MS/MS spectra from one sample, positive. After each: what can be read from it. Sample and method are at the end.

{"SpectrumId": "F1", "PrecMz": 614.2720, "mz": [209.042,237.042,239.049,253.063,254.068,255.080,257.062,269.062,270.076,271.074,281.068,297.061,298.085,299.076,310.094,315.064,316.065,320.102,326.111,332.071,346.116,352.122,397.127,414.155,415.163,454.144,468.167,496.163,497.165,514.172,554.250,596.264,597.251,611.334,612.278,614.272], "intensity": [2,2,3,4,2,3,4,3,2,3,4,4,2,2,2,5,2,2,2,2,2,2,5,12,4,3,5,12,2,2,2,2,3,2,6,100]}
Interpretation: Precursor loses H2O to 596.264, C2H4O2 to 554.250. Retention 74 s.

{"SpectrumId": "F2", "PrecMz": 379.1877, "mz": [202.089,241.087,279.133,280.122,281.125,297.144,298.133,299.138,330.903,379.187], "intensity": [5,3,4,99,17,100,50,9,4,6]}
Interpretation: No confident match or formula. Retention 102 s.

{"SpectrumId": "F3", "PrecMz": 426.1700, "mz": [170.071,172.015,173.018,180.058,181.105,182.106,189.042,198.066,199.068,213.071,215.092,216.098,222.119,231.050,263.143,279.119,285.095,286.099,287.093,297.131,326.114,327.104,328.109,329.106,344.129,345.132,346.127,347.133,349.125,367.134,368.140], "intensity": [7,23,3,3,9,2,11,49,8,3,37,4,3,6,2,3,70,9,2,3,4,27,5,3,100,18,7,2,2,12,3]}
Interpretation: Tentative formulas, best first: C19H28N3O6S+ 0.11. Retention 104 s.

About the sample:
Listed for the study as a whole: Streptomyces cattleya RLe1, Streptomyces mobaraensis RLe3, Streptomyces albospinus RLe7, Streptomyces lividans RLe9
Instrument: micrOTOF-Q II
Preparation in this study: Colonies excised from agar after 96 h, extracted with 1 mL ACN:MeOH or ACN:water, with or without 0.1% formic acid, sonicated. UPLC C18 Kinetex, water/ACN gradient with formic acid, micrOTOF-QII positive ESI.
Time: 96 hours
Medium: solid medium
Study: Lychnophora ericoides Endophytes Coculture 02
